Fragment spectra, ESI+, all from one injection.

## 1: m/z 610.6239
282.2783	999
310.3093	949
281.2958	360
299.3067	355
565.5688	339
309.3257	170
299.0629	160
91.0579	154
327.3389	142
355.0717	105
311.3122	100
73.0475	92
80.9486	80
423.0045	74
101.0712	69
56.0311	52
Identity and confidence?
Mass differences fit C2H7N to 565.5688. Ion formula probably C38H80N3O2+. Another ion of the same compound would help confirm this. Confidence 0.90. Observed at 438 s.

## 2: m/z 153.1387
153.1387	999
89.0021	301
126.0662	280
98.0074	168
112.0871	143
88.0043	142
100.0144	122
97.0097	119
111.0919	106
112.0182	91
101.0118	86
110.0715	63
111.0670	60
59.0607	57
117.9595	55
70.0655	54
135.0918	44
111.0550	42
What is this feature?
Mass differences fit C3H6 to 111.0919. Ion formula probably C9H17N2+. This scan alone may not settle the call. Observed at 435 s.

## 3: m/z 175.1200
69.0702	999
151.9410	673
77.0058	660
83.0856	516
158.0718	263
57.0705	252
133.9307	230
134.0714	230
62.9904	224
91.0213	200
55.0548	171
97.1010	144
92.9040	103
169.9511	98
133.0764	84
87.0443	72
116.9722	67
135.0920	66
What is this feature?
Small ions: 83.0856 C6H11+, 69.0702 C5H9+, 57.0705 C4H9+. No confident formula. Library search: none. Observed at 436 s.

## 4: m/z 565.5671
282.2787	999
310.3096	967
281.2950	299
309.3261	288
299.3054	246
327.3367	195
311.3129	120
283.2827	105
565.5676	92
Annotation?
[M+H]+ of C36H72N2O2; probably N-[2-(hexadecanoylamino)ethyl]octadecanamide, CCCCCCCCCCCCCCCCCC(=O)NCCNC(=O)CCCCCCCCCCCCCCC or a near isomer. Likely class: Fatty Acyls. Confidence 0.73. Observed at 436 s.
Possible structures for C36H72N2O2 [M+H]+ (probability): 73% N-[2-(hexadecanoylamino)ethyl]octadecanamide, CCCCCCCCCCCCCCCCCC(=O)NCCNC(=O)CCCCCCCCCCCCCCC | 27% other

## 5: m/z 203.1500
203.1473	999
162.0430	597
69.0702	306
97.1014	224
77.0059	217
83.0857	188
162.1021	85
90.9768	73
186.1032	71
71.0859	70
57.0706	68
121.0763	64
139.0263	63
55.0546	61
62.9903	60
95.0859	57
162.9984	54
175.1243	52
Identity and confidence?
No confident formula. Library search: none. Observed at 440 s.

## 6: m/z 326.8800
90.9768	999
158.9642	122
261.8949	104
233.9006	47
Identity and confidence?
Reads as inorganic or metal-containing ion. Confidence 0.80. Observed at 434 s.

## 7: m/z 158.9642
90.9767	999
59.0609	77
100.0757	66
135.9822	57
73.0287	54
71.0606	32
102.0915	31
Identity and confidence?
Reads as inorganic or metal-containing ion. This scan alone may not settle the call. Confidence 0.76. Observed at 442 s.

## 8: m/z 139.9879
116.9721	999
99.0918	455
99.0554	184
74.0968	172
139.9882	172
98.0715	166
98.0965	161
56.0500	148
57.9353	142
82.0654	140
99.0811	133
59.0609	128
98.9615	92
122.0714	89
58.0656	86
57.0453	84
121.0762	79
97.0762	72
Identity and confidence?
Likely nickel adduct ion: NiC4H6N2+. Confidence 0.60. Observed at 443 s.

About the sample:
Source given for the study: environmental samples
Mass spectrometer: Q Exactive
Preparation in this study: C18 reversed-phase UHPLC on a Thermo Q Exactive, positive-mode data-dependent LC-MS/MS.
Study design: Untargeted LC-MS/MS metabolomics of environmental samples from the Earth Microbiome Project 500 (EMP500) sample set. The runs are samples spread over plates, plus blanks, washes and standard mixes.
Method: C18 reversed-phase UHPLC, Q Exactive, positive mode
Title: EMP 500 Metabolomics
